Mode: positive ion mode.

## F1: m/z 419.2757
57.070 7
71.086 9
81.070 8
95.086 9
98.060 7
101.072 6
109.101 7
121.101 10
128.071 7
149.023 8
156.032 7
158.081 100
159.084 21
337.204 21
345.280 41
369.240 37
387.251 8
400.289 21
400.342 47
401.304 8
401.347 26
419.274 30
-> Best ion formula, uncertain: C23H40NaO5+. This scan alone may not settle the call. Elutes at 4.5 min.

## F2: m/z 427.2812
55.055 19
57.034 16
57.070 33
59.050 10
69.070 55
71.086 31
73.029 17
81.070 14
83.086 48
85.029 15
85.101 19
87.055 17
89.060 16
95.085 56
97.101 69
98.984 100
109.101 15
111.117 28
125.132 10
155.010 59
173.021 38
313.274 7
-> Best ion formula, uncertain: C25H40NaO4+. Another ion of the same compound would help confirm this. Estimated probability 0.86. Elutes at 4.7 min.
Fragment ions: 313.274 = C19H37O3+; 173.021 = C8H6NaO3+; 125.132 = C9H17+; 111.117 = C8H15+; 109.101 = C8H13+; 97.101 = C7H13+; 95.085 = C7H11+; 85.101 = C6H13+; 85.029 = C4H5O2+; 83.086 = C6H11+; 81.070 = C6H9+; 73.029 = C3H5O2+; 71.086 = C5H11+; 69.070 = C5H9+; 59.050 = C3H7O+; 57.070 = C4H9+; 57.034 = C3H5O+; 55.055 = C4H7+

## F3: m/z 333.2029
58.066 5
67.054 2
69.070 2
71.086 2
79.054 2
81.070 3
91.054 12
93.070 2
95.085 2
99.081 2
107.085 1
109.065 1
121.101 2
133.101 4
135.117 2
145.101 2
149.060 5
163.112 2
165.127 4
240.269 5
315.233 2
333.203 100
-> Likely formula C18H30O4 ([M+Na]+, ion C18H30NaO4+). This scan alone may not settle the call. Estimated probability 0.91. Elutes at 4.5 min.
Fragment ions: 333.203 = C18H30NaO4+ precursor; 165.127 = C11H17O+; 163.112 = C11H15O+; 149.060 = C9H9O2+; 145.101 = C11H13+; 135.117 = C10H15+; 133.101 = C10H13+; 121.101 = C9H13+; 109.065 = C7H9O+; 107.085 = C8H11+; 99.081 = C6H11O+; 95.085 = C7H11+; 93.070 = C7H9+; 91.054 = C7H7+; 81.070 = C6H9+; 79.054 = C6H7+; 71.086 = C5H11+; 69.070 = C5H9+; 67.054 = C5H7+

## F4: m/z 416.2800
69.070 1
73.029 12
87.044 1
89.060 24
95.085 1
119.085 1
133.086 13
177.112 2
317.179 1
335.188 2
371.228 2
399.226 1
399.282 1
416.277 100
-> Best ion formula, uncertain: C25H38NO4+. May be an in-source fragment. Estimated probability 0.54. Elutes at 4.6 min.
Fragment ions: 416.277 = C25H38NO4+ precursor; 119.085 = C9H11+; 73.029 = C3H5O2+

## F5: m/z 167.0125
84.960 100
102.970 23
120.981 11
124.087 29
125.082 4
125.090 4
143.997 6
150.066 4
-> Reads as calcium adduct ion (CaC5H7N2O2+). Estimated probability 0.89. Elutes at 4.7 min.

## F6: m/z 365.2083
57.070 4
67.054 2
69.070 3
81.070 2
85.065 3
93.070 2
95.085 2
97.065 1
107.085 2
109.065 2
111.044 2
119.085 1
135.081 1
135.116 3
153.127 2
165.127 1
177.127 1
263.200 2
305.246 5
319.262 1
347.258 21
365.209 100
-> Best ion formula, uncertain: C19H34KO4+. Another ion of the same compound would help confirm this. Elutes at 4.5 min.

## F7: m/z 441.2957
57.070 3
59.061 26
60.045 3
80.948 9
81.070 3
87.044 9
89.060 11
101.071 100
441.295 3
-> Small ions: 101.071 C4H9N2O+, 89.060 C4H9O2+, 87.044 C4H7O2+, 59.061 C2H7N2+. Tentative formulas, best first: C23H41N2O6+ 0.29. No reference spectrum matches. Elutes at 4.7 min.

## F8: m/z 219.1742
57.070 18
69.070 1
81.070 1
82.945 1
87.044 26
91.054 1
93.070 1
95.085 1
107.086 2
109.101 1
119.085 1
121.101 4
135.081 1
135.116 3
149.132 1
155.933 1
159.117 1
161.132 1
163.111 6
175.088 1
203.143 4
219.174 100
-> The ion is C15H23O+. This scan alone may not settle the call. Estimated probability 0.91. Elutes at 4.6 min.
Fragment ions: 219.174 = C15H23O+ precursor; 203.143 = C14H19O+; 163.111 = C11H15O+; 161.132 = C12H17+; 159.117 = C12H15+; 149.132 = C11H17+; 135.116 = C10H15+; 135.081 = C9H11O+; 121.101 = C9H13+; 119.085 = C9H11+; 109.101 = C8H13+; 107.086 = C8H11+; 93.070 = C7H9+; 91.054 = C7H7+; 81.070 = C6H9+; 69.070 = C5H9+; 57.070 = C4H9+

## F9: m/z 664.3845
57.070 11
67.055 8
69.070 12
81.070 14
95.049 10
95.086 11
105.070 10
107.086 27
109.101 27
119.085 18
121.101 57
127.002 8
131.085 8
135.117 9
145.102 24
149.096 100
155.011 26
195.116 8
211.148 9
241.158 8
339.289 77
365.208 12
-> Small ions: 149.096 C10H13O+, 145.102 C11H13+, 135.117 C10H15+, 131.085 C10H11+, 127.002 C5H3O4+, 121.101 C9H13+, 109.101 C8H13+, 107.086 C8H11+, 105.070 C8H9+, 95.086 C7H11+, 81.070 C6H9+, 69.070 C5H9+, 67.055 C5H7+, 57.070 C4H9+. Formula: undetermined. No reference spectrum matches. Elutes at 4.5 min.

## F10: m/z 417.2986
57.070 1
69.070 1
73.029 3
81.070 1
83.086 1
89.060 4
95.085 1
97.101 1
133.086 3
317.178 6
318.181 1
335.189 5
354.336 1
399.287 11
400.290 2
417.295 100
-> Best ion formula, uncertain: C24H42NaO4+. This scan alone may not settle the call. Estimated probability 0.51. Elutes at 4.6 min.
Fragment ions: 417.295 = C24H42NaO4+ precursor; 399.287 = C24H40NaO3+; 97.101 = C7H13+; 95.085 = C7H11+; 83.086 = C6H11+; 81.070 = C6H9+; 73.029 = C3H5O2+; 69.070 = C5H9+; 57.070 = C4H9+

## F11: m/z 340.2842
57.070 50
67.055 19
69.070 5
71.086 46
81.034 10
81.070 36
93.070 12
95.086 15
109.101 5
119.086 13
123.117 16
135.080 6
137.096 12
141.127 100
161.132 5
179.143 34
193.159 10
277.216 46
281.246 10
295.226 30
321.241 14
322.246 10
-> Tentatively 9-(5-heptylfuran-2-yl)nonanoic acid, CCCCCCCc1ccc(CCCCCCCCC(=O)O)o1 or a related isomer (C20H34O3, [M+NH4]+). Estimated probability 0.50. Elutes at 4.6 min.
Fragment ions: 295.226 = C18H31O3+; 281.246 = C18H33O2+; 277.216 = C18H29O2+; 193.159 = C13H21O+; 179.143 = C12H19O+; 161.132 = C12H17+; 141.127 = C9H17O+; 137.096 = C9H13O+; 135.080 = C9H11O+; 123.117 = C9H15+; 119.086 = C9H11+; 109.101 = C8H13+; 95.086 = C7H11+; 93.070 = C7H9+; 81.070 = C6H9+; 81.034 = C5H5O+; 71.086 = C5H11+; 69.070 = C5H9+; 67.055 = C5H7+; 57.070 = C4H9+
Candidates for C20H34O3 [M+NH4]+, with the chance of each: 0.26 9-(5-heptylfuran-2-yl)nonanoic acid, CCCCCCCc1ccc(CCCCCCCCC(=O)O)o1; 0.05 9-(5-hexyl-3-methylfuran-2-yl)nonanoic acid, CCCCCCc1cc(C)c(CCCCCCCCC(=O)O)o1; 0.04 CCCCCc1oc(CCCCCCCCC(=O)O)c(C)c1C; 0.65 not listed

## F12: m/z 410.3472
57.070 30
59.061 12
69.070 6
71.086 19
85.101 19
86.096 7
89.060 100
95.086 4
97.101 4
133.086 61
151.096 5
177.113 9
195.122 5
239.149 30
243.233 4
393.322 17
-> Tentatively 2-[2-[2-[2-(2-undecoxyethoxy)ethoxy]ethoxy]ethoxy]ethanol, CCCCCCCCCCCOCCOCCOCCOCCOCCO or a related isomer (C21H44O6, [M+NH4]+). Likely class: Organooxygen compounds. Estimated probability 0.56. Elutes at 4.7 min.
Fragment ions: 393.322 = C21H45O6+; 239.149 = C10H23O6+; 195.122 = C8H19O5+; 151.096 = C6H15O4+; 97.101 = C7H13+; 85.101 = C6H13+; 71.086 = C5H11+; 69.070 = C5H9+; 57.070 = C4H9+
Candidates for C21H44O6 [M+NH4]+, with the chance of each: 0.56 2-[2-[2-[2-(2-undecoxyethoxy)ethoxy]ethoxy]ethoxy]ethanol, CCCCCCCCCCCOCCOCCOCCOCCOCCO; 0.06 CC(C)CCCCCCCCOCCOCCOCCOCCOCCO; 0.05 CCCCCCCC(C)CCOCCOCCOCCOCCOCCO; 0.05 CCC(C)CCCCCCCOCCOCCOCCOCCOCCO; 0.28 not listed

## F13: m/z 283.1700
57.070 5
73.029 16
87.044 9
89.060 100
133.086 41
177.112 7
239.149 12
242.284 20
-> Small ions: 133.086 C6H13O3+, 89.060 C4H9O2+, 87.044 C4H7O2+, 73.029 C3H5O2+. Possible markers: 133.086 (polyethylene glycol unit), 89.060 (polyethylene glycol unit). Formula: undetermined. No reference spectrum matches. Elutes at 4.6 min.

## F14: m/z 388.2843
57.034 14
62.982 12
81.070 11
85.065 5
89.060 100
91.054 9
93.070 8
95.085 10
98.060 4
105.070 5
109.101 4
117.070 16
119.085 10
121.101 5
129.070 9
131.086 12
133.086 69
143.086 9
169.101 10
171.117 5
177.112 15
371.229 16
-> The ion is C24H38NO3+. This scan alone may not settle the call. Estimated probability 0.95. Elutes at 4.5 min.
Fragment ions: 171.117 = C13H15+; 169.101 = C13H13+; 143.086 = C11H11+; 131.086 = C10H11+; 129.070 = C10H9+; 121.101 = C9H13+; 119.085 = C9H11+; 117.070 = C9H9+; 109.101 = C8H13+; 105.070 = C8H9+; 95.085 = C7H11+; 93.070 = C7H9+; 91.054 = C7H7+; 85.065 = C5H9O+; 81.070 = C6H9+; 57.034 = C3H5O+

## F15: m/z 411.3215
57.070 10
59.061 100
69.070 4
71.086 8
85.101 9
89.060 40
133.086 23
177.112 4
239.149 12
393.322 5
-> Best ion formula, uncertain: C23H43N2O4+. Another ion of the same compound would help confirm this. Estimated probability 0.69. Elutes at 4.7 min.
Fragment ions: 85.101 = C6H13+; 71.086 = C5H11+; 59.061 = C2H7N2+; 57.070 = C4H9+

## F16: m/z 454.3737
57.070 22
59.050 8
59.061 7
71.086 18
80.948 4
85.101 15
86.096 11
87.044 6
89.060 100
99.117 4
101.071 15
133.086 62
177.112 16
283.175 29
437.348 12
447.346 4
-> Tentatively CCCCCCCCCCCOCCOCCOCCOCCOCCOCCO or a related isomer (C23H48O7, [M+NH4]+). Likely class: Organooxygen compounds. Estimated probability 0.66. Elutes at 4.7 min.
Fragment ions: 437.348 = C23H49O7+; 283.175 = C12H27O7+; 177.112 = C8H17O4+; 133.086 = C6H13O3+; 89.060 = C4H9O2+; 87.044 = C4H7O2+; 85.101 = C6H13+; 71.086 = C5H11+; 59.050 = C3H7O+; 57.070 = C4H9+
Candidates for C23H48O7 [M+NH4]+, with the chance of each: 0.66 CCCCCCCCCCCOCCOCCOCCOCCOCCOCCO; 0.34 not listed

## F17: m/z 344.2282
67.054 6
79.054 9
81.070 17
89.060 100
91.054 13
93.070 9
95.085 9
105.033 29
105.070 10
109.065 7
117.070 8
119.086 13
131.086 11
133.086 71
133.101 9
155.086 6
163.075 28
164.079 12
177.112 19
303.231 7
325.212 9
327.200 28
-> [M+NH4]+ of C14H30O8; probably heptaethylene glycol, OCCOCCOCCOCCOCCOCCOCCO or a near isomer. Likely class: Organooxygen compounds. Estimated probability 0.89. Elutes at 4.5 min.
Fragment ions: 327.200 = C14H31O8+; 177.112 = C8H17O4+; 163.075 = C10H11O2+; 155.086 = C12H11+; 133.101 = C10H13+; 133.086 = C6H13O3+; 131.086 = C10H11+; 119.086 = C9H11+; 117.070 = C9H9+; 109.065 = C7H9O+; 105.070 = C8H9+; 105.033 = C7H5O+; 95.085 = C7H11+; 93.070 = C7H9+; 91.054 = C7H7+; 89.060 = C4H9O2+; 81.070 = C6H9+; 79.054 = C6H7+; 67.054 = C5H7+
Candidates for C14H30O8 [M+NH4]+, with the chance of each: 0.40 heptaethylene glycol, OCCOCCOCCOCCOCCOCCOCCO; 0.60 not listed

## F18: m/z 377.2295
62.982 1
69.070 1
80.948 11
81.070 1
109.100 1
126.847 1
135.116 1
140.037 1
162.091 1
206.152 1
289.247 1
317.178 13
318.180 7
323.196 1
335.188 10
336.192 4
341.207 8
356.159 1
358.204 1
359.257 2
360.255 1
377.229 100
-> Small ions: 135.116 C10H15+, 81.070 C6H9+, 69.070 C5H9+. Formula: undetermined. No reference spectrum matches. Elutes at 4.5 min.

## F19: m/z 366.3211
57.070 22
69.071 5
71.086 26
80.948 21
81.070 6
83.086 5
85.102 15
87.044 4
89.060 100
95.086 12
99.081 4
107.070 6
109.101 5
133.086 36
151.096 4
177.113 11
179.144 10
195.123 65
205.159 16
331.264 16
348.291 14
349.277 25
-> Likely formula C19H40O5 ([M+NH4]+, ion C19H44NO5+). Likely class: Organooxygen compounds. Estimated probability 0.90. Elutes at 4.7 min.
Fragment ions: 195.123 = C8H19O5+; 179.144 = C12H19O+; 109.101 = C8H13+; 107.070 = C4H11O3+; 95.086 = C7H11+; 87.044 = C4H7O2+; 85.102 = C6H13+; 83.086 = C6H11+; 81.070 = C6H9+; 71.086 = C5H11+; 69.071 = C5H9+; 57.070 = C4H9+
Candidates for C19H40O5 [M+NH4]+, with the chance of each: 0.50 2-[2-[2-(2-undecoxyethoxy)ethoxy]ethoxy]ethanol, CCCCCCCCCCCOCCOCCOCCOCCO; 0.04 2-[2-[2-[2-(9-methyldecoxy)ethoxy]ethoxy]ethoxy]ethanol, CC(C)CCCCCCCCOCCOCCOCCOCCO; 0.46 not listed

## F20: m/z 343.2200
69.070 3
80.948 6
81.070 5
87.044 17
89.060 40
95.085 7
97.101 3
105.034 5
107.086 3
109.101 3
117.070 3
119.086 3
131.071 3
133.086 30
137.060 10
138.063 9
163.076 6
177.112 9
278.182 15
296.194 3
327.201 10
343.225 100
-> Small ions: 133.086 C6H13O3+, 131.071 C6H11O3+, 119.086 C9H11+, 117.070 C9H9+, 109.101 C8H13+, 107.086 C8H11+, 97.101 C7H13+, 95.085 C7H11+, 89.060 C4H9O2+, 87.044 C4H7O2+, 81.070 C6H9+, 69.070 C5H9+. Possible markers: 133.086 (polyethylene glycol unit), 89.060 (polyethylene glycol unit). Formula: undetermined. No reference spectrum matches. Elutes at 4.7 min.

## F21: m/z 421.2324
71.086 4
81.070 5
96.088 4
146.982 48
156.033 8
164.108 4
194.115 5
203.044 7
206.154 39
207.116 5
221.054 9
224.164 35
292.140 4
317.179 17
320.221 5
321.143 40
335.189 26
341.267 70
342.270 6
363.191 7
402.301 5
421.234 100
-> [M+Na]+ of C18H39O7P; best candidate, uncertain: Tri(butoxyethyl)phosphate, CCCCOCCOP(=O)(OCCOCCCC)OCCOCCCC. Likely class: Organic phosphoric acids and derivatives. Estimated probability 0.61. Elutes at 4.6 min.
Fragment ions: 421.234 = C18H39NaO7P+ precursor; 363.191 = C15H33NaO6P+; 341.267 = C18H38NaO4+; 321.143 = C12H27NaO6P+; 221.054 = C6H15NaO5P+; 203.044 = C6H13NaO4P+; 146.982 = C2H5NaO4P+; 81.070 = C6H9+; 71.086 = C5H11+
Candidates for C18H39O7P [M+Na]+, with the chance of each: 0.65 Tri(butoxyethyl)phosphate, CCCCOCCOP(=O)(OCCOCCCC)OCCOCCCC; 0.04 2-[2-(2-dodecoxyethoxy)ethoxy]ethyl dihydrogen phosphate, CCCCCCCCCCCCOCCOCCOCCOP(=O)(O)O; 0.31 not listed

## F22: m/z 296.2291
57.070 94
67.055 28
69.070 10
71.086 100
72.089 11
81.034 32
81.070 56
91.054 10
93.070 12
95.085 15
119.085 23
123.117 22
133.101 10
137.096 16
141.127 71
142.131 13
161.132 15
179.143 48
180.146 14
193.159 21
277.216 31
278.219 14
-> The ion is C18H31O3+. What was isolated is the M+1 isotope of that ion. Estimated probability 0.94. Elutes at 4.6 min.

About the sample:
Source given for the study: environmental samples
Instrument: Q Exactive
Preparation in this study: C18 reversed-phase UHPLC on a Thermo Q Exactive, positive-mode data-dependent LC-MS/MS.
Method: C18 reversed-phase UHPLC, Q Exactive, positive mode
Study: EMP 500 Metabolomics
